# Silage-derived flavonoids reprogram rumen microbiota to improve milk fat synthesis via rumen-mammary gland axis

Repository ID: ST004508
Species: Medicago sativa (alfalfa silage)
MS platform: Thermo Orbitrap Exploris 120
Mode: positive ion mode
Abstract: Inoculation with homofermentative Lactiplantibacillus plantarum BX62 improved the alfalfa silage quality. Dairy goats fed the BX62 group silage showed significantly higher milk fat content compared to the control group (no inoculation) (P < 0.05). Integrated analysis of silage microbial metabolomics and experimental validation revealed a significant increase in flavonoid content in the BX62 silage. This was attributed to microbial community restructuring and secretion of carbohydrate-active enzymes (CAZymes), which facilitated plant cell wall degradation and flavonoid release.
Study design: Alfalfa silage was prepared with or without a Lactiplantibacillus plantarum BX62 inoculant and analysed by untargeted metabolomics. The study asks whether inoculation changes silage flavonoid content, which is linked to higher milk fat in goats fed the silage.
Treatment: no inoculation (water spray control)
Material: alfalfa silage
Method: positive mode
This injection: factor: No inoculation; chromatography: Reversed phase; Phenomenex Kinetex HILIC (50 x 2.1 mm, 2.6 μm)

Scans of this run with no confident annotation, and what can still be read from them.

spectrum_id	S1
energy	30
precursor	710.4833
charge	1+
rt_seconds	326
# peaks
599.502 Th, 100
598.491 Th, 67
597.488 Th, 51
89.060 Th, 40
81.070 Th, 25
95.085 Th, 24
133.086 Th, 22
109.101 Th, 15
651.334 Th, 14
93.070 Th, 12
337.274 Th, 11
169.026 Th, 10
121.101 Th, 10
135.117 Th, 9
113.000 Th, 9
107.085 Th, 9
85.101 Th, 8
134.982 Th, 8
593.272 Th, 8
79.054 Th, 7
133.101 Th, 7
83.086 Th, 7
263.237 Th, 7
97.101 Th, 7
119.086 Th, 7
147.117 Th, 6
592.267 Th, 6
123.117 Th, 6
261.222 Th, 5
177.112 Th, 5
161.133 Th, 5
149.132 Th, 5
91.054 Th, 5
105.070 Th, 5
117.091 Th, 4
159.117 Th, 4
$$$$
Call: Likely the lipid PA 37:5 (C40H69O8P, [M+H]+). What was isolated is the M+1 isotope of that ion.

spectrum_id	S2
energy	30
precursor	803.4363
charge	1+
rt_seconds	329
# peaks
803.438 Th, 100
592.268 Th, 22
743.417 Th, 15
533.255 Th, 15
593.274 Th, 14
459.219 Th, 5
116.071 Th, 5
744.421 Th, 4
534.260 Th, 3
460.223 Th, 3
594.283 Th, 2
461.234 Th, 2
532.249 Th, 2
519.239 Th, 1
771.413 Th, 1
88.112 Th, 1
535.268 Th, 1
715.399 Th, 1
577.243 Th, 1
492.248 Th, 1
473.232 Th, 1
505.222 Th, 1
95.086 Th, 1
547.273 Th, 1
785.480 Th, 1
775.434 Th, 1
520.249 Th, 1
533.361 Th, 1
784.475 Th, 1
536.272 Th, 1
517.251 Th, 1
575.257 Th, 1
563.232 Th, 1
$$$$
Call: Losses from the precursor: C2H4O2 to 743.417. Fragments with one fitting formula: 116.071 C5H10NO2+, 88.112 C5H14N+.

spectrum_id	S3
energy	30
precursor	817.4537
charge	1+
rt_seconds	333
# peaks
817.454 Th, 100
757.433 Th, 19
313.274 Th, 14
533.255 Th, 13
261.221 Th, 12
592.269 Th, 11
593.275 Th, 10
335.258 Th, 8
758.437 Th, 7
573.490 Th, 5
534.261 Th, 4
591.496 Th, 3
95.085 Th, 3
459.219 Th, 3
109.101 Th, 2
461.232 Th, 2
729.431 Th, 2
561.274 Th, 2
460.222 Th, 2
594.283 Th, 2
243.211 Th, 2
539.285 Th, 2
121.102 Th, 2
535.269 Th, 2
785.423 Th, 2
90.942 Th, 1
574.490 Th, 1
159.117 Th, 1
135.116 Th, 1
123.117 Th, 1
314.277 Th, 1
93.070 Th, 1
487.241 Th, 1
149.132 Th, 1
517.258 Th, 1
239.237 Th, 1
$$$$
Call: Losses from the precursor: C2H4O2 to 757.433. Fragments with one fitting formula: 159.117 C12H15+, 149.132 C11H17+, 135.116 C10H15+, 123.117 C9H15+, 121.102 C9H13+, 109.101 C8H13+, 95.085 C7H11+, 93.070 C7H9+.

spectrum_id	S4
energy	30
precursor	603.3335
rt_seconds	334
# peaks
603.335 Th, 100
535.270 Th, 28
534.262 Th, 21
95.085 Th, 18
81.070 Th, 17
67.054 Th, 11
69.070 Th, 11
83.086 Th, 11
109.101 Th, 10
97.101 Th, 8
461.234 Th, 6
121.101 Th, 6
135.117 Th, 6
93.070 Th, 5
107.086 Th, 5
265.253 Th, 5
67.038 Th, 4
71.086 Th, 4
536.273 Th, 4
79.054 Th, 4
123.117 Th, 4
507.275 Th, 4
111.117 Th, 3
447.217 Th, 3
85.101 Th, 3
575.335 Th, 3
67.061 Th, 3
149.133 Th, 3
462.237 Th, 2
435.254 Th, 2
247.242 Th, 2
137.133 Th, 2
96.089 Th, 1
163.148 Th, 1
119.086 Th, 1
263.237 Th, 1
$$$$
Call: Formula candidates: C25H51N2O14+ (93% of fragment height). Fragments with one fitting formula: 149.133 C11H17+, 137.133 C10H17+, 135.117 C10H15+, 123.117 C9H15+, 121.101 C9H13+, 111.117 C8H15+, 109.101 C8H13+, 107.086 C8H11+, 97.101 C7H13+, 95.085 C7H11+, 93.070 C7H9+, 85.101 C6H13+, 83.086 C6H11+, 81.070 C6H9+, 79.054 C6H7+, 71.086 C5H11+, 69.070 C5H9+, 67.054 C5H7+.

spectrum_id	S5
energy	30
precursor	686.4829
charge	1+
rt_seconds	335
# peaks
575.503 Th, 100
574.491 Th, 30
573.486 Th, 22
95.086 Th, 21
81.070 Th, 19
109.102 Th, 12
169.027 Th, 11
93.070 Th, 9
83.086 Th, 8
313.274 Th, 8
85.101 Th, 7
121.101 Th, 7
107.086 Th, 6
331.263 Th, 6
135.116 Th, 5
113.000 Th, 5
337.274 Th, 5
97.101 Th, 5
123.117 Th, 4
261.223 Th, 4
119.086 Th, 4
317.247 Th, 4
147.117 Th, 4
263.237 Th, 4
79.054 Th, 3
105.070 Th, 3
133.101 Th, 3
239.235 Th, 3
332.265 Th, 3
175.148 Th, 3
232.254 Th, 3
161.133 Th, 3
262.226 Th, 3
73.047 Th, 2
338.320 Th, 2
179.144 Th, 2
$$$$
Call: [M+H]+ of C38H69O8P; probably CCC=CCC=CCC=CCCCCCCCC(=O)OC(COC(=O)CCCCCCCCCCCCCCC)COP(=O)(O)OC or a near isomer. What was isolated is the M+1 isotope of that ion.

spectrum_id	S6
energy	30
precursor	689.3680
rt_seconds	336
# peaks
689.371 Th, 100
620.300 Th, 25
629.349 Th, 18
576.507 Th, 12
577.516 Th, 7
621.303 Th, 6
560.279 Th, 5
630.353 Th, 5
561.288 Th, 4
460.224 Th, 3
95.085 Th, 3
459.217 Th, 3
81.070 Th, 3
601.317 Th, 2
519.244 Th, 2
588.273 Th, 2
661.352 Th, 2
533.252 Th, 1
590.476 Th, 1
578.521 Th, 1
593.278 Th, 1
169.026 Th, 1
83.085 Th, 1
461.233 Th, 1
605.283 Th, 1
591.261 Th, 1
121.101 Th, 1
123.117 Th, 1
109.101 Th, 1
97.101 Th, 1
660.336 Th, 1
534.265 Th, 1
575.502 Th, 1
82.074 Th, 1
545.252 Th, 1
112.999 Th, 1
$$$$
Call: Fragments with one fitting formula: 95.085 C7H11+, 81.070 C6H9+. The spectrum may be mixed.

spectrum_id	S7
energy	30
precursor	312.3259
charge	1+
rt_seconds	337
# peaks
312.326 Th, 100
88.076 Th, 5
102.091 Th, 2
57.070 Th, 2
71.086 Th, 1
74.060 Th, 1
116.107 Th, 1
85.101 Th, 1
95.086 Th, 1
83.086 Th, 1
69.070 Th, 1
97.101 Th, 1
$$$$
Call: [M+H]+ of C20H41NO; a weak lead is Icosanamide, CCCCCCCCCCCCCCCCCCCC(N)=O or something close to it.
Assigned peaks: 312.326 precursor | 116.107 C6H14NO+ | 102.091 C5H12NO+ | 97.101 C7H13+ | 95.086 C7H11+ | 88.076 C4H10NO+ | 85.101 C6H13+ | 83.086 C6H11+ | 74.060 C3H8NO+ | 71.086 C5H11+ | 69.070 C5H9+ | 57.070 C4H9+
Candidates for C20H41NO [M+H]+, with the chance of each: Icosanamide, CCCCCCCCCCCCCCCCCCCC(N)=O: 35% | something else: 65%

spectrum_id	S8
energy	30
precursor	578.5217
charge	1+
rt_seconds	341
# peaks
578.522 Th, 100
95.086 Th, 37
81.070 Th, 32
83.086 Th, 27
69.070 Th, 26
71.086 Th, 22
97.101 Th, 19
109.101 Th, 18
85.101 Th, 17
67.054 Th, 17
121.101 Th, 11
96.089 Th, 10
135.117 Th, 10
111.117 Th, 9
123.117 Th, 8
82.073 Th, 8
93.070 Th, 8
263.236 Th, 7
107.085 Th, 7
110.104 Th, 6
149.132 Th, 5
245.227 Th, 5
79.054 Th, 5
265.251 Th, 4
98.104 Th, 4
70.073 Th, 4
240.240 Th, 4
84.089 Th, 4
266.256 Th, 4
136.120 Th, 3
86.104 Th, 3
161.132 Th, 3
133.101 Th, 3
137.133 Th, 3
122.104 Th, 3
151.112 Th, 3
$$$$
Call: Ion formula C37H69O4+; adduct and structure open. What was isolated is the M+1 isotope of that ion.

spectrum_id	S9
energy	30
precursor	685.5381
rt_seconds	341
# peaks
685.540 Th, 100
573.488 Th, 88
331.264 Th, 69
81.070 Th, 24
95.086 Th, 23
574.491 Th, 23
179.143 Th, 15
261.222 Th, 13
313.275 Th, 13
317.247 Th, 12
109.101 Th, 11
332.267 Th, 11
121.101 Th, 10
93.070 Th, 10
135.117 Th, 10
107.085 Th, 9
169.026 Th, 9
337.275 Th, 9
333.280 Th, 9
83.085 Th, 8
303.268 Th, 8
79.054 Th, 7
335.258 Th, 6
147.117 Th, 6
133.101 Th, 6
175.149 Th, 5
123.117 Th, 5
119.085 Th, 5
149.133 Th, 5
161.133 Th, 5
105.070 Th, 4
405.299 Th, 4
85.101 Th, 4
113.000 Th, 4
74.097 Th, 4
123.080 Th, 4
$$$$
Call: Fragments with one fitting formula: 161.133 C12H17+, 149.133 C11H17+, 147.117 C11H15+, 135.117 C10H15+, 133.101 C10H13+, 123.117 C9H15+, 121.101 C9H13+, 119.085 C9H11+, 109.101 C8H13+, 107.085 C8H11+, 105.070 C8H9+, 95.086 C7H11+, 93.070 C7H9+, 83.085 C6H11+, 81.070 C6H9+, 79.054 C6H7+. The spectrum may be mixed.

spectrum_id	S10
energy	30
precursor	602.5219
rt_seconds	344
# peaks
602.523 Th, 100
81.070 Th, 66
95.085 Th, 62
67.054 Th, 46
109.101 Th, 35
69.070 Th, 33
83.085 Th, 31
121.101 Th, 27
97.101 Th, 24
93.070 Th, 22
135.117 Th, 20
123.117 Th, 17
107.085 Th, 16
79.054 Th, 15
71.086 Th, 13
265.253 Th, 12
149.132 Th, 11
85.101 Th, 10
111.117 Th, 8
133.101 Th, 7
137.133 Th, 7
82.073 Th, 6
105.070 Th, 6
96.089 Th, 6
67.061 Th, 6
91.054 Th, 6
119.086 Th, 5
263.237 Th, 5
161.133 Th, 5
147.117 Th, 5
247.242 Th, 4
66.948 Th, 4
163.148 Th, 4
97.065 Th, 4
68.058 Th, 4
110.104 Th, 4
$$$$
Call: Fragments with one fitting formula: 163.148 C12H19+, 161.133 C12H17+, 149.132 C11H17+, 147.117 C11H15+, 137.133 C10H17+, 135.117 C10H15+, 133.101 C10H13+, 123.117 C9H15+, 121.101 C9H13+, 119.086 C9H11+, 111.117 C8H15+, 109.101 C8H13+, 107.085 C8H11+, 105.070 C8H9+, 97.101 C7H13+, 97.065 C6H9O+, 95.085 C7H11+, 93.070 C7H9+, 91.054 C7H7+, 85.101 C6H13+, 83.085 C6H11+, 81.070 C6H9+, 79.054 C6H7+, 71.086 C5H11+, 69.070 C5H9+, 67.054 C5H7+.

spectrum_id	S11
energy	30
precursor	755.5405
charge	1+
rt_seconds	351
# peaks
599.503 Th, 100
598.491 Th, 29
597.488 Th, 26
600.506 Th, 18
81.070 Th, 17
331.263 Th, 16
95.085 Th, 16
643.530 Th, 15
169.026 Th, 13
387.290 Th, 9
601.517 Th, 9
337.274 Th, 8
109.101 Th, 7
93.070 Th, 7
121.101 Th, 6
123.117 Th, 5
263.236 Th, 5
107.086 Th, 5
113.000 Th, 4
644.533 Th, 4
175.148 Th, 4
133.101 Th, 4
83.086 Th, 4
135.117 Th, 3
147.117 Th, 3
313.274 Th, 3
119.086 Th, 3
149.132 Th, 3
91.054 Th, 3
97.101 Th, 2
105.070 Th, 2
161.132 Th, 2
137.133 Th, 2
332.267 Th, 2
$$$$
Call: Best ion formula, uncertain: C42H77NO8P+. What was isolated is the M+1 isotope of that ion.

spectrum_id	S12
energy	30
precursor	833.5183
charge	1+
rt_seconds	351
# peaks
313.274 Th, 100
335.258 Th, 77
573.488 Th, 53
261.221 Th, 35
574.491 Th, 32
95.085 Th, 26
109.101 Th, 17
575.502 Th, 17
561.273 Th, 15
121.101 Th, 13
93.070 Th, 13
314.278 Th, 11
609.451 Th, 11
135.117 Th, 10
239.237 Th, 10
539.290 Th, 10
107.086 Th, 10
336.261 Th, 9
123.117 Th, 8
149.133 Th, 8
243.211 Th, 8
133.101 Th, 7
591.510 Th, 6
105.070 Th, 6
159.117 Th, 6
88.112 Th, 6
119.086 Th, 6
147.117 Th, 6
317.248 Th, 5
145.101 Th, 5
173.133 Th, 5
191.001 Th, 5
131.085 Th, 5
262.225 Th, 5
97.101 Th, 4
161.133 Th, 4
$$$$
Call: Fragments with one fitting formula: 173.133 C13H17+, 159.117 C12H15+, 149.133 C11H17+, 147.117 C11H15+, 145.101 C11H13+, 135.117 C10H15+, 133.101 C10H13+, 123.117 C9H15+, 121.101 C9H13+, 119.086 C9H11+, 109.101 C8H13+, 107.086 C8H11+, 105.070 C8H9+, 95.085 C7H11+, 93.070 C7H9+, 88.112 C5H14N+.

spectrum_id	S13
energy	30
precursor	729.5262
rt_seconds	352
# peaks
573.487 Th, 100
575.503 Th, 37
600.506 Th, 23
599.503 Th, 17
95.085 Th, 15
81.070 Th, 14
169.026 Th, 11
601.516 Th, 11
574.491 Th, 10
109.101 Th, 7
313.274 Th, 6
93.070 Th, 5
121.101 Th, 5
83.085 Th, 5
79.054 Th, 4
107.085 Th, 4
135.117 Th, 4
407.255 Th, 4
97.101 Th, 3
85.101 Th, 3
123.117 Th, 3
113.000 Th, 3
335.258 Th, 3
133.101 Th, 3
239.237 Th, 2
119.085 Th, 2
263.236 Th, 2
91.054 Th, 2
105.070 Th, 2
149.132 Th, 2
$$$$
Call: [M+NH4]+ of C40H71O8P; a weak lead is CCCCCC=CCC=CCCCCCCCC(=O)OCC(COP(=O)(O)OC)OC(=O)CCCCCCCC=CCC=CCCCCC or something close to it. What was isolated is the M+1 isotope of that ion.

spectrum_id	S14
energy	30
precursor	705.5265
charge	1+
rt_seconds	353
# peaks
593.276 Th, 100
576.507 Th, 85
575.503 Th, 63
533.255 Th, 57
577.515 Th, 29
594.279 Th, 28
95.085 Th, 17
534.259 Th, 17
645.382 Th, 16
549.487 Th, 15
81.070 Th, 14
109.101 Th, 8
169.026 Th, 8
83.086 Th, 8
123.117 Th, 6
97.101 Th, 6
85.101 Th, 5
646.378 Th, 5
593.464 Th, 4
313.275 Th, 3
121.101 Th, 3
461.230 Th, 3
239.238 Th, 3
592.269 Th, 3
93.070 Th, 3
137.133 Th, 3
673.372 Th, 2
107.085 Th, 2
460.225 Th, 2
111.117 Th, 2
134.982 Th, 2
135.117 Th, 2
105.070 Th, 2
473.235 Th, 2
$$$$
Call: Best ion formula, uncertain: C38H75NO8P+. What was isolated is the M+1 isotope of that ion.

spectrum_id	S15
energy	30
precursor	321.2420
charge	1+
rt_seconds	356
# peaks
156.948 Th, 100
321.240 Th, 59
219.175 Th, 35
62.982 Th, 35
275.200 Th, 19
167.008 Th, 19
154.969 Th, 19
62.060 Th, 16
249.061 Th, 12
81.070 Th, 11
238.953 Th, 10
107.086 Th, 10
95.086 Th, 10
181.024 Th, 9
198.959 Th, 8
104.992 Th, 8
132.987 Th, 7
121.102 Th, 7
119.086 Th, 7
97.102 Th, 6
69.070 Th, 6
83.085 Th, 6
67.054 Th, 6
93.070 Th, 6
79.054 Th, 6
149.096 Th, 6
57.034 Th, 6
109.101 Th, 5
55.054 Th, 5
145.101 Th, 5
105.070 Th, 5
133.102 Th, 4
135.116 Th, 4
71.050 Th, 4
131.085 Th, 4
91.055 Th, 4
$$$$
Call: Losses from the precursor: C2H6O to 275.200. Fragments with one fitting formula: 149.096 C10H13O+, 119.086 C9H11+, 109.101 C8H13+, 107.086 C8H11+, 105.070 C8H9+, 97.102 C7H13+, 95.086 C7H11+, 93.070 C7H9+, 83.085 C6H11+, 81.070 C6H9+, 79.054 C6H7+, 69.070 C5H9+, 67.054 C5H7+, 62.060 C2H8NO+, 57.034 C3H5O+, 55.054 C4H7+.
